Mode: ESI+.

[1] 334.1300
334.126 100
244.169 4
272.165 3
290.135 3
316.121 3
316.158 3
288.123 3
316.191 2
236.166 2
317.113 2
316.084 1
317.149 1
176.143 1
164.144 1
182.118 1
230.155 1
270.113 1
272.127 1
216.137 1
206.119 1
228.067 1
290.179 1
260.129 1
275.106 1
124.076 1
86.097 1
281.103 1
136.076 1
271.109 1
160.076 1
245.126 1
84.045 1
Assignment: Reads as calcium adduct ion (CaC14H25NO4Na+). Estimated probability 0.59. RT 199 s.

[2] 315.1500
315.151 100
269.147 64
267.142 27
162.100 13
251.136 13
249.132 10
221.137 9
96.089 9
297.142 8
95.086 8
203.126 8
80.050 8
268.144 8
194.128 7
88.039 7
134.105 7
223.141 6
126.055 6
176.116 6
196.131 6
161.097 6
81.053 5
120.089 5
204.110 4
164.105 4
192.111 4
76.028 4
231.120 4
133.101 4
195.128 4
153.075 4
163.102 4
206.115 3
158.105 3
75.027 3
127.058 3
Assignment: Fragments with one fitting formula: 133.101 C10H13+, 126.055 C6H8NO2+, 95.086 C7H11+, 88.039 C3H6NO2+, 80.050 C5H6N+. RT 201 s.

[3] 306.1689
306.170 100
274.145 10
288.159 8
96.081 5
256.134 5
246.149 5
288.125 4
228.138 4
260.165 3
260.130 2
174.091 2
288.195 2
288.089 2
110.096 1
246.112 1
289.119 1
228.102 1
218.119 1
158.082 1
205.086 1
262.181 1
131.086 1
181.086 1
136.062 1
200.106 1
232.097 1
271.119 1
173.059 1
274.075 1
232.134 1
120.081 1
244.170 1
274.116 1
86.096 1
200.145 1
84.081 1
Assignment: Ion C17H24NO4+, likely [M+H]+ of C17H23NO4; structure open. Estimated probability 0.85. RT 203 s.
Fragment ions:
  306.170: precursor
  288.159: C17H22NO3+ (loss of H2O)
  274.145: C16H20NO3+ (loss of CH4O)
  262.181: C16H24NO2+ (loss of CO2)
  260.165: C16H22NO2+ (loss of CH2O2)
  256.134: C16H18NO2+ (loss of CH6O2)
  246.149: C15H20NO2+ (loss of C2H4O2)
  246.112: C14H16NO3+ (loss of C3H8O)
  244.170: C16H22NO+ (loss of CH2O3)
  232.097: C13H14NO3+ (loss of C4H10O)
  228.138: C15H18NO+ (loss of C2H6O3)
  228.102: C14H14NO2+ (loss of C3H10O2)
  205.086: C12H13O3+
  200.106: C13H14NO+
  181.086: C10H13O3+
  174.091: C11H12NO+
  173.059: C11H9O2+
  158.082: C7H12NO3+
  131.086: C10H11+
  120.081: C8H10N+
  110.096: C7H12N+
  96.081: C6H10N+
  86.096: C5H12N+
  84.081: C5H10N+

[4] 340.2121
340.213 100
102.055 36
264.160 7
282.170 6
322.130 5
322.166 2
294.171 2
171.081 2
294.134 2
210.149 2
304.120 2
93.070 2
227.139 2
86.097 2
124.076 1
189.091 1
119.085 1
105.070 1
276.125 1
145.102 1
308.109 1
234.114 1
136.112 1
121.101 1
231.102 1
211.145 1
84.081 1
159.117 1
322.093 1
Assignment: Tentative composition C18H30NO5+. A better scan would help confirm this. Estimated probability 0.86. RT 202 s.
Fragment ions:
  340.213: precursor
  294.171: C16H24NO4+ (loss of C2H6O)
  282.170: C15H24NO4+ (loss of C3H6O)
  264.160: C15H22NO3+ (loss of C3H8O2)
  210.149: C12H20NO2+
  171.081: C12H11O+
  93.070: C7H9+

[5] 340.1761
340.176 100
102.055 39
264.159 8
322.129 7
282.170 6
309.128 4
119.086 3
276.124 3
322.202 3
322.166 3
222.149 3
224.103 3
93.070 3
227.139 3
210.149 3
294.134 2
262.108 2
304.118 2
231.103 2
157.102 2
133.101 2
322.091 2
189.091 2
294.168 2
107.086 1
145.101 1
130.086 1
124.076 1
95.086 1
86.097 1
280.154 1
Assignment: Tentative composition C17H26NO6+. A better scan would help confirm this. Estimated probability 0.59. RT 201 s.
Fragment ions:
  340.176: precursor
  322.166: C17H24NO5+ (loss of H2O)
  294.134: C15H20NO5+ (loss of C2H6O)
  282.170: C15H24NO4+ (loss of C2H2O2)
  276.124: C15H18NO4+ (loss of C2H8O2)
  264.159: C15H22NO3+ (loss of C2H4O3)
  262.108: C14H16NO4+ (loss of C3H10O2)
  222.149: C13H20NO2+
  210.149: C12H20NO2+
  189.091: C12H13O2+
  157.102: C12H13+
  133.101: C10H13+
  119.086: C9H11+
  93.070: C7H9+

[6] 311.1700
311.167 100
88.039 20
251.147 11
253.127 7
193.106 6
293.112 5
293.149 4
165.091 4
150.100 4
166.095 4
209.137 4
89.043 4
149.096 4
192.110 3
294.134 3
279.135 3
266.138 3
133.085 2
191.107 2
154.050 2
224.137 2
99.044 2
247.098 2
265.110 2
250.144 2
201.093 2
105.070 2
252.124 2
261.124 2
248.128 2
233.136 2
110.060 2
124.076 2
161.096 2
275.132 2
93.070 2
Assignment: Fragments with one fitting formula: 154.050 C7H8NO3+, 124.076 C7H10NO+, 110.060 C6H8NO+, 105.070 C8H9+, 99.044 C5H7O2+, 93.070 C7H9+, 88.039 C3H6NO2+. RT 200 s.

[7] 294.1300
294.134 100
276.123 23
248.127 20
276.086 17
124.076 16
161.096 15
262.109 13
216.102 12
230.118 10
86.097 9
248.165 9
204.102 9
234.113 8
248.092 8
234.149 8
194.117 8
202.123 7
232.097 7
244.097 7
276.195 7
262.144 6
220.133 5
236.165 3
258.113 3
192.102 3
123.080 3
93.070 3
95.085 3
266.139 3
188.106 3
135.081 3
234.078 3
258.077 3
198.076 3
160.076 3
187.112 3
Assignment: Fragments with one fitting formula: 135.081 C9H11O+, 124.076 C7H10NO+, 123.080 C8H11O+, 95.085 C7H11+, 93.070 C7H9+, 86.097 C5H12N+. RT 203 s.

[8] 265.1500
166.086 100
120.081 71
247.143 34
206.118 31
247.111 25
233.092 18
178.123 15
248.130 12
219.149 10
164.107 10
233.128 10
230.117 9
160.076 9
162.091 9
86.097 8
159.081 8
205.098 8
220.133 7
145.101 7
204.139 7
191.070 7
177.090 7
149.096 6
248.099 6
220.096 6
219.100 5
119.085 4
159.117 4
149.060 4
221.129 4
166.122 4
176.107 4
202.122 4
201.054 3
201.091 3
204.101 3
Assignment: Fragments with one fitting formula: 120.081 C8H10N+, 86.097 C5H12N+. RT 199 s.

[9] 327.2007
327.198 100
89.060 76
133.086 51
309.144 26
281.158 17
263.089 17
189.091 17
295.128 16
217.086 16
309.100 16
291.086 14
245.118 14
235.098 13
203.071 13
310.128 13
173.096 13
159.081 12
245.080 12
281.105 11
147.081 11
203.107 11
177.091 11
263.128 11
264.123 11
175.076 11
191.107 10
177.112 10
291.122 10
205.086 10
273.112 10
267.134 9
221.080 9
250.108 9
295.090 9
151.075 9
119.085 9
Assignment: Neutral losses: C2H6O to 281.158. Fragments with one fitting formula: 151.075 C9H11O2+, 133.086 C6H13O3+, 119.085 C9H11+, 89.060 C4H9O2+. RT 196 s.

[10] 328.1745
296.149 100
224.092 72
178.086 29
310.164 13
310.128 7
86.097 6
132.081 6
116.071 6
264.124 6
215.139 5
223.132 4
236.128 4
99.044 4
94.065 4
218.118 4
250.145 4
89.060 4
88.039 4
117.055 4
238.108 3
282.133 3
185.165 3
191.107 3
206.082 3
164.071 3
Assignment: Tentative composition C16H26NO6+. Estimated probability 0.60. RT 197 s.
Fragment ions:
  310.164: C16H24NO5+ (loss of H2O)
  296.149: C15H22NO5+ (loss of CH4O)
  264.124: C14H18NO4+ (loss of C2H8O2)
  250.145: C14H20NO3+ (loss of C2H6O3)
  236.128: C13H18NO3+ (loss of C3H8O3)
  224.092: C11H14NO4+
  223.132: C13H19O3+
  218.118: C13H16NO2+
  178.086: C10H12NO2+
  132.081: C9H10N+
  116.071: C5H10NO2+
  99.044: C5H7O2+
  94.065: C6H8N+
  86.097: C5H12N+

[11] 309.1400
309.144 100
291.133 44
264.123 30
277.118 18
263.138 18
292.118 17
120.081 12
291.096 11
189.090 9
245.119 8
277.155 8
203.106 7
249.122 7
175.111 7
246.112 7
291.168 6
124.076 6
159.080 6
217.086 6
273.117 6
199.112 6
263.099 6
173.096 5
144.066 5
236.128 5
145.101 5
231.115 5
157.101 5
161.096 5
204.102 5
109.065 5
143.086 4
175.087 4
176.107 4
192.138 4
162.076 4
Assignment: Reads as calcium adduct ion (CaC10H27N3O3S+). Estimated probability 0.53. RT 207 s.

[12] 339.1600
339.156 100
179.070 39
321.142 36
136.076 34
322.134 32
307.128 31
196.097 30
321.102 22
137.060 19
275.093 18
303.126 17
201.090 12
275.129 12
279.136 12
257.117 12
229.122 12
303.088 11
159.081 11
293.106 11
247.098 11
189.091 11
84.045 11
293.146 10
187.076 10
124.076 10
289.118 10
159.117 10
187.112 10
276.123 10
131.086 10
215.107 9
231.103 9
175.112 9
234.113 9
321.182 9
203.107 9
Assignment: Reads as calcium adduct ion (CaC12H30N3O3Cl+). Estimated probability 0.55. RT 206 s.

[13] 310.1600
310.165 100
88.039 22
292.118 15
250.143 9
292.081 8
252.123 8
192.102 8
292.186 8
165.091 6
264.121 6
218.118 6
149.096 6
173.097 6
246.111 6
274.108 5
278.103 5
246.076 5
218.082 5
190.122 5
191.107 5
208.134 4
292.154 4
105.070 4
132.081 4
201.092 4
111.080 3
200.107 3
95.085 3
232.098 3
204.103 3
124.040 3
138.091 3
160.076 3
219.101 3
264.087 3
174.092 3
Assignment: Fragments with one fitting formula: 149.096 C10H13O+, 138.091 C8H12NO+, 132.081 C9H10N+, 124.040 C6H6NO2+, 111.080 C7H11O+, 105.070 C8H9+, 95.085 C7H11+, 88.039 C3H6NO2+. RT 206 s.

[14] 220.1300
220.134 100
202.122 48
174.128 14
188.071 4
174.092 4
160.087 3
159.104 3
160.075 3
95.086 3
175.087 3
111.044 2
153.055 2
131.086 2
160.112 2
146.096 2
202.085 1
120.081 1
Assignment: Fragments with one fitting formula: 160.087 C9H10N3+, 95.086 C7H11+. RT 202 s.

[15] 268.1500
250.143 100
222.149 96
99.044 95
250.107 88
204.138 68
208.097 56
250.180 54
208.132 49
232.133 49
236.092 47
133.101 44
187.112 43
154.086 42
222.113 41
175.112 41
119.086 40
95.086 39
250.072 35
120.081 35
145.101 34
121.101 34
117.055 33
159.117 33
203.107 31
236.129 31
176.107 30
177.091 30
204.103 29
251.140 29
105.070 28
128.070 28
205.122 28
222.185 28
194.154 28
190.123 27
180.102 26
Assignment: Fragments with one fitting formula: 159.117 C12H15+, 133.101 C10H13+, 128.070 C6H10NO2+, 121.101 C9H13+, 117.055 C5H9O3+, 95.086 C7H11+. RT 205 s.

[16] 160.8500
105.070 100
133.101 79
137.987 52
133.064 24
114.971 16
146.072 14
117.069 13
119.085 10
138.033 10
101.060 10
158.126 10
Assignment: Unassigned. RT 198 s.

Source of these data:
Source given for the study: environmental samples
MS platform: Q Exactive
Preparation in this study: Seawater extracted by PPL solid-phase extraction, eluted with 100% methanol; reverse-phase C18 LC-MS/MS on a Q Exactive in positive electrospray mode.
Sample: extract: PPL solid-phase extraction, methanol elution; material: seawater dissolved organic matter; latitude and longitude as deposited: 34.85 N, 121.55 W; method: C18 reverse phase, positive ESI, Q Exactive
Data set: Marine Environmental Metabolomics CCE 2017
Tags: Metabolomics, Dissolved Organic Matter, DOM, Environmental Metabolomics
